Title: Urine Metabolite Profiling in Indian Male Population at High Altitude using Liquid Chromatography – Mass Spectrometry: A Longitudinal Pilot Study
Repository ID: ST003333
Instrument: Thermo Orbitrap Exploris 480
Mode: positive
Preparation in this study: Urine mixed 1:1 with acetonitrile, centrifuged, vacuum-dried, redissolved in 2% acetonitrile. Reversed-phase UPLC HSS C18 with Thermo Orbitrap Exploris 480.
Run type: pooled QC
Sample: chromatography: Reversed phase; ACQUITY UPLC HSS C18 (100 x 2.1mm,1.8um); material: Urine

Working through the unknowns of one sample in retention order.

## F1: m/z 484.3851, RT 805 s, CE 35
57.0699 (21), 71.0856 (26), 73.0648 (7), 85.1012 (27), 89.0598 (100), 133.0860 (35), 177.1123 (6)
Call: Tentatively CCCCCCCCCCOCCOCCOCCOCCOCCOCCOCCO or a related isomer (C24H50O8, [M+NH4]+). Estimated probability 0.53.
Fragment ions: 177.1123 C8H17O4+; 133.0860 C6H13O3+; 89.0598 C4H9O2+; 85.1012 C6H13+; 73.0648 C4H9O+; 71.0856 C5H11+; 57.0699 C4H9+
Possible structures for C24H50O8 [M+NH4]+ (probability): CCCCCCCCCCOCCOCCOCCOCCOCCOCCOCCO: 39%; none of these: 61%

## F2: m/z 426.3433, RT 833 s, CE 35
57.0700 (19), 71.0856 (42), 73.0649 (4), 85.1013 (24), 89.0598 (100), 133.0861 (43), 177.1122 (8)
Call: Tentatively CCCCCCCCCOCCOCCOCCOCCOCCOCCO or a related isomer (C21H44O7, [M+NH4]+). Estimated probability 0.52.
Fragment ions: 177.1122 C8H17O4+; 133.0861 C6H13O3+; 89.0598 C4H9O2+; 85.1013 C6H13+; 73.0649 C4H9O+; 71.0856 C5H11+; 57.0700 C4H9+
Possible structures for C21H44O7 [M+NH4]+ (probability): CCCCCCCCCOCCOCCOCCOCCOCCOCCO: 37%; CC(C)CCCCCCOCCOCCOCCOCCOCCOCCO (in silico): 4%; none of these: 59%

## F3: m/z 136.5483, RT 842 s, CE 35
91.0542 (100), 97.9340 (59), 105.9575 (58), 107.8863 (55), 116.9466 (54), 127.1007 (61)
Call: Reads as inorganic or metal-containing ion. Estimated probability 0.65.

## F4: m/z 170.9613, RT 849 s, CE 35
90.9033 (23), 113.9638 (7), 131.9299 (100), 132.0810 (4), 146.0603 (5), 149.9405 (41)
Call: Reads as inorganic or metal-containing ion. Estimated probability 0.80. The spectrum may be mixed.

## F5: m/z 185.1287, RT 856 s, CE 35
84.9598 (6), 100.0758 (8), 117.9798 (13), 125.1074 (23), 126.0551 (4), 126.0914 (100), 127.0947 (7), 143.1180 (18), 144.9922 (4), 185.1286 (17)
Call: C9H17N2O2+; most likely C9H16N2O2 as [M+H]+. No structure assigned. Estimated probability 0.89.
Fragment ions: 185.1286 C9H17N2O2+ (precursor); 143.1180 C7H15N2O+ loss of C2H2O; 126.0914 C7H12NO+ loss of C2H5NO; 126.0551 C6H8NO2+ loss of C3H9N; 125.1074 C7H13N2+ loss of C2H4O2; 100.0758 C5H10NO+ loss of C4H7NO
Possible structures for C9H16N2O2 [M+H]+ (probability): N-[3-(2-oxopyrrolidin-1-yl)propyl]acetamide, CC(=O)NCCCN1CCCC1=O: 27%; none of these: 73%

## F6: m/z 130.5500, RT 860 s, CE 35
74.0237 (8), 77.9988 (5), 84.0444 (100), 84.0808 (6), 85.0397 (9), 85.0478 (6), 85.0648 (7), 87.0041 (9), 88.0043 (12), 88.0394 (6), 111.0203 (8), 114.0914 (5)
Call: No confident formula. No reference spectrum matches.

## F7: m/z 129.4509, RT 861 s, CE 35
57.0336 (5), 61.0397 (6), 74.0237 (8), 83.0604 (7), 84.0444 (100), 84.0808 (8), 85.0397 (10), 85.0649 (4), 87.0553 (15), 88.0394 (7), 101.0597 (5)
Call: No confident formula. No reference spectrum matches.

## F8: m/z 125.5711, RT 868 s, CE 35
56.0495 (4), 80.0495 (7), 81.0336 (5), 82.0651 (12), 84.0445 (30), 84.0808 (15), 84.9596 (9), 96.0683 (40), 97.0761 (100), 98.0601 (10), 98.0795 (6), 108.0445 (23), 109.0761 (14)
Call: No confident formula. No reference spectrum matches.

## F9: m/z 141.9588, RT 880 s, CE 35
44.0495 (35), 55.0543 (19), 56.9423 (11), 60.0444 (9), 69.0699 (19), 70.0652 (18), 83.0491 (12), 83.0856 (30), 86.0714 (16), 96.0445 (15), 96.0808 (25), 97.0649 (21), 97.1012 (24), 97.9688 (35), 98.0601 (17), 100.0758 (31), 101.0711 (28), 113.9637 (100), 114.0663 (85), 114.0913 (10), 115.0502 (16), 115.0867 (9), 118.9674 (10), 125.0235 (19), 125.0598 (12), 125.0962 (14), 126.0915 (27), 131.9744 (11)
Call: Losses from the precursor: CO to 113.9637, CO2 to 97.9688. No confident formula. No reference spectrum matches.

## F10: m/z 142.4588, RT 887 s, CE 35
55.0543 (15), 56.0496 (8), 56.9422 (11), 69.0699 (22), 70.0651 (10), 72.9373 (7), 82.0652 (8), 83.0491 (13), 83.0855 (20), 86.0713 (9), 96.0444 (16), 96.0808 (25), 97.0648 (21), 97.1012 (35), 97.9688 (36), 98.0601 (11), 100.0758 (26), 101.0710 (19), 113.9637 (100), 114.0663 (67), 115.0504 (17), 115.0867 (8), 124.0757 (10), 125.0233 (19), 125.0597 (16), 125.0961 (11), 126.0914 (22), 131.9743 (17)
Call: No confident formula. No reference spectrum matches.
